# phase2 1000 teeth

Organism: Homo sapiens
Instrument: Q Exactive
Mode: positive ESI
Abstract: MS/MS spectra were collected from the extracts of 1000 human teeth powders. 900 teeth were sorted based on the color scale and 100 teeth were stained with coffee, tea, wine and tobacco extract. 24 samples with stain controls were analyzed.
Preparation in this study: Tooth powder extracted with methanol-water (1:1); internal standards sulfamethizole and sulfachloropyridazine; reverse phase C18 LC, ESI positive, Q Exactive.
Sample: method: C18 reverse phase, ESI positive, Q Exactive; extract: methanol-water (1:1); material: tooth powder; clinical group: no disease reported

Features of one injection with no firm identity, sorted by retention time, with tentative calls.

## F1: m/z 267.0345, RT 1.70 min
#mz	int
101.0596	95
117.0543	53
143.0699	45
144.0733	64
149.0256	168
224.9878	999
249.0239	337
Losses from the precursor: H2O to 249.0239, C3H6 to 224.9878. Tentative formulas, best first: C8H11O10+ 0.73; C9H15O5S2+ 0.11. If C8H11O10+: fragments: 249.0239 C8H9O9+, 224.9878 C5H5O10+, 117.0543 C5H9O3+, 101.0596 C5H9O2+. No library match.

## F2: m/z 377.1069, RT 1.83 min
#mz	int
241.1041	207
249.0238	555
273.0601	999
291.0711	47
Tentative formulas, best first: C16H17N4O7+ 0.08. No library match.

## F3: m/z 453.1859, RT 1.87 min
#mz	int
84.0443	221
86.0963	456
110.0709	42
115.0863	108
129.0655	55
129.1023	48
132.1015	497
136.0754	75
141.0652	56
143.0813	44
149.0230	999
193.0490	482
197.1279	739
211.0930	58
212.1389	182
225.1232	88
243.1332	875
Fragments with one fitting formula: 141.0652 C6H9N2O2+, 136.0754 C8H10NO+, 132.1015 C6H14NO2+, 129.0655 C5H9N2O2+, 115.0863 C5H11N2O+, 86.0963 C5H12N+, 84.0443 C4H6NO+. Possible markers: 86.0963 (leucine or isoleucine immonium), 84.0443 (glutamate or glutamine fragment). Tentative formulas, best first: C22H25N6O5+ 0.15. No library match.

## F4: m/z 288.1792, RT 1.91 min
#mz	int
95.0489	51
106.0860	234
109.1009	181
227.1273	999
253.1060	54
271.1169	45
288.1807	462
Ion formula probably C14H26NO5+. This ion alone may not settle the call. (p = 0.58).
Assigned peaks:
  288.1807 = precursor
  227.1273 = C12H19O4+ (loss of C2H7NO)
  109.1009 = C8H13+
  106.0860 = C4H12NO2+
  95.0489 = C6H7O+

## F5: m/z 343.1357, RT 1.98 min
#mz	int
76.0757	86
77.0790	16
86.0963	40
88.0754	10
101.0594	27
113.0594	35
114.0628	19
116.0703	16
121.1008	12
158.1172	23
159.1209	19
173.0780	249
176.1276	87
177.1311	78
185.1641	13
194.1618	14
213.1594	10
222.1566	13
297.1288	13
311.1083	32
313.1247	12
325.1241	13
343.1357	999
Fragments with one fitting formula: 158.1172 C8H16NO2+, 116.0703 C5H10NO2+, 113.0594 C6H9O2+, 101.0594 C5H9O2+, 86.0963 C5H12N+, 76.0757 C3H10NO+. Possible markers: 86.0963 (leucine or isoleucine immonium). No confident formula. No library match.

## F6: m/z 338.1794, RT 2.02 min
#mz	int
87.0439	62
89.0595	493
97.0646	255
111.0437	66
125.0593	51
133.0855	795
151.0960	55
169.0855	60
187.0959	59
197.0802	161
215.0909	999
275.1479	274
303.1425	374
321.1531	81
Ion C14H28NO8+, likely [M+NH4]+ of C14H24O8; structure open. (p = 0.97).
Assigned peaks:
  321.1531 = C14H25O8+ (loss of NH3)
  303.1425 = C14H23O7+ (loss of H2O + NH3)
  275.1479 = C13H23O6+ (loss of CH5NO2)
  187.0959 = C9H15O4+
  169.0855 = C9H13O3+
  151.0960 = C6H15O4+
  133.0855 = C6H13O3+
  125.0593 = C7H9O2+
  111.0437 = C6H7O2+
  97.0646 = C6H9O+
  89.0595 = C4H9O2+
  87.0439 = C4H7O2+

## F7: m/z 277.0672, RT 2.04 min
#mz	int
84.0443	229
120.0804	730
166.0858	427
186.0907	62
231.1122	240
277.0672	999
Fragments with one fitting formula: 84.0443 C4H6NO+. Possible markers: 84.0443 (glutamate or glutamine fragment). No confident formula. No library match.

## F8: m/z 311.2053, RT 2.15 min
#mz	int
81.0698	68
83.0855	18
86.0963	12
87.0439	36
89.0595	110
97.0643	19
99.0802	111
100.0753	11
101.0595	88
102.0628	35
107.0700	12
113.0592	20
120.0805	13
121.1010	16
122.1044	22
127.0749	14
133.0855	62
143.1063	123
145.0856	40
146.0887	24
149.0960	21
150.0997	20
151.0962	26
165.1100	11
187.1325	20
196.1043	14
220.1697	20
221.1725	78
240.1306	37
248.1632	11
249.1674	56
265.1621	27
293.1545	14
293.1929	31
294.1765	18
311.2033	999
Fragments with one fitting formula: 151.0962 C6H15O4+, 149.0960 C10H13O+, 143.1063 C8H15O2+, 133.0855 C6H13O3+, 127.0749 C7H11O2+, 121.1010 C9H13+, 113.0592 C6H9O2+, 107.0700 C4H11O3+, 101.0595 C5H9O2+, 100.0753 C5H10NO+, 99.0802 C6H11O+, 97.0643 C6H9O+, 89.0595 C4H9O2+, 87.0439 C4H7O2+, 86.0963 C5H12N+, 83.0855 C6H11+, 81.0698 C6H9+. Possible markers: 133.0855 (polyethylene glycol unit), 89.0595 (polyethylene glycol unit). Tentative formulas, best first: C15H27N4O3+ 0.45. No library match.

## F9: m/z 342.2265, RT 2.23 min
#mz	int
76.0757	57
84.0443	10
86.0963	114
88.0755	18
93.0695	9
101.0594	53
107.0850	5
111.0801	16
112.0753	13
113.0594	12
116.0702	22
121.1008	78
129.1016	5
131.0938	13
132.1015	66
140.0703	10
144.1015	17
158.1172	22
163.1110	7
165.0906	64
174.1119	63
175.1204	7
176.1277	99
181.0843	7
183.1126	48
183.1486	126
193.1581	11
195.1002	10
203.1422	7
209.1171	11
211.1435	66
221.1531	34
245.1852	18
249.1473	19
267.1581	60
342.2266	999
Ion formula probably C18H32NO5+. This spectrum alone may not be enough to confirm it. (p = 0.62).
Assigned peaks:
  342.2266 = precursor
  267.1581 = C15H23O4+ (loss of C3H9NO)
  249.1473 = C15H21O3+ (loss of C3H11NO2)
  221.1531 = C14H21O2+
  209.1171 = C12H17O3+
  195.1002 = C11H15O3+
  193.1581 = C13H21O+
  176.1277 = C8H18NO3+
  174.1119 = C8H16NO3+
  165.0906 = C10H13O2+
  163.1110 = C11H15O+
  158.1172 = C8H16NO2+
  144.1015 = C7H14NO2+
  140.0703 = C7H10NO2+
  132.1015 = C6H14NO2+
  121.1008 = C9H13+
  116.0702 = C5H10NO2+
  113.0594 = C6H9O2+
  112.0753 = C6H10NO+
  111.0801 = C7H11O+
  107.0850 = C8H11+
  101.0594 = C5H9O2+
  93.0695 = C7H9+
  88.0755 = C4H10NO+
  86.0963 = C5H12N+
  84.0443 = C4H6NO+
  76.0757 = C3H10NO+

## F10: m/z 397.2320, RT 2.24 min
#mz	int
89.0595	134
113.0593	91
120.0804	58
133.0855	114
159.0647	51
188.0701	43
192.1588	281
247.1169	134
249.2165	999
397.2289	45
Ion formula probably C20H33N2O6+. (p = 0.55).
Assigned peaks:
  397.2289 = precursor
  249.2165 = C12H29N2O3+
  247.1169 = C11H19O6+
  192.1588 = C9H22NO3+
  188.0701 = C11H10NO2+
  159.0647 = C7H11O4+
  133.0855 = C6H13O3+
  120.0804 = C8H10N+
  113.0593 = C6H9O2+
  89.0595 = C4H9O2+

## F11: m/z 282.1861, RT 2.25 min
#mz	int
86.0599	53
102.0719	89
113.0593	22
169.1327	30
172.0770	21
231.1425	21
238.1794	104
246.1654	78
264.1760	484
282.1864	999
Losses from the precursor: H2O to 264.1760, 2 H2O to 246.1654. Fragments with one fitting formula: 86.0599 C4H8NO+. No confident formula. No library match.

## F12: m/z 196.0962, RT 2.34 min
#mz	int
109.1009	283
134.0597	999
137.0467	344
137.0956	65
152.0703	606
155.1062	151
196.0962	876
Likely 2-hydroxyethyl 4-(methylamino)benzoate, CNc1ccc(C(=O)OCCO)cc1 (C10H13NO3, [M+H]+). Class: Benzene and substituted derivatives. (p = 0.80).
Assigned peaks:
  196.0962 = precursor
  152.0703 = C8H10NO2+ (loss of C2H4O)
  137.0956 = C9H13O+ (loss of CHNO2)
  137.0467 = C7H7NO2+•
  134.0597 = C8H8NO+ (piece *C(=O)c1ccc(NC)cc1)
  109.1009 = C8H13+ (loss of C2HNO3)
Possible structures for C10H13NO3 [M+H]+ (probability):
  2-hydroxyethyl 4-(methylamino)benzoate, CNc1ccc(C(=O)OCCO)cc1: 0.80
  something else: 0.20

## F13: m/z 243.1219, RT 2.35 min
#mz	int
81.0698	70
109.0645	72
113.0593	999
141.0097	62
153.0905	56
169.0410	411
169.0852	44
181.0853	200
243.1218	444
Ion formula probably C12H19O5+. (p = 0.88).
Assigned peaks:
  243.1218 = precursor
  181.0853 = C10H13O3+ (loss of C2H6O2)
  169.0852 = C9H13O3+ (loss of C3H6O2)
  153.0905 = C9H13O2+ (loss of C3H6O3)
  113.0593 = C6H9O2+
  109.0645 = C7H9O+
  81.0698 = C6H9+

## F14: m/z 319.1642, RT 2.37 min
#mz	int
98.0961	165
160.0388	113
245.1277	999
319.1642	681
Ion C17H23N2O4+, likely [M+H]+ of C17H22N2O4; structure open. (p = 0.71).
Assigned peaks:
  319.1642 = precursor
  245.1277 = C14H17N2O2+ (loss of C3H6O2)
  160.0388 = C9H6NO2+
  98.0961 = C6H12N+

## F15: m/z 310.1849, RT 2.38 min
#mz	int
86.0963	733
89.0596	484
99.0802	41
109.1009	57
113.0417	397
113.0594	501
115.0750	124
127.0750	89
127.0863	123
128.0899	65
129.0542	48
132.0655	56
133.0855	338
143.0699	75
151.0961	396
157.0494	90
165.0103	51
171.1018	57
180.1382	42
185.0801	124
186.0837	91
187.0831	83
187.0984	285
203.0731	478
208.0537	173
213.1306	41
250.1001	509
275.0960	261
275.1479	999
Losses from the precursor: H2O + NH3 to 275.1479. Fragments with one fitting formula: 151.0961 C6H15O4+, 133.0855 C6H13O3+, 132.0655 C5H10NO3+, 127.0863 C6H11N2O+, 127.0750 C7H11O2+, 115.0750 C6H11O2+, 113.0594 C6H9O2+, 109.1009 C8H13+, 89.0596 C4H9O2+, 86.0963 C5H12N+. Possible markers: 133.0855 (polyethylene glycol unit), 89.0596 (polyethylene glycol unit), 86.0963 (leucine or isoleucine immonium). No confident formula. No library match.

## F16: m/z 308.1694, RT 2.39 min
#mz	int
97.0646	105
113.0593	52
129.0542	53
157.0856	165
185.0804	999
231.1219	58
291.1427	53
Ion formula probably C13H26NO7+. This scan alone may not settle the call. Much of the strong signal is not assigned to this ion.
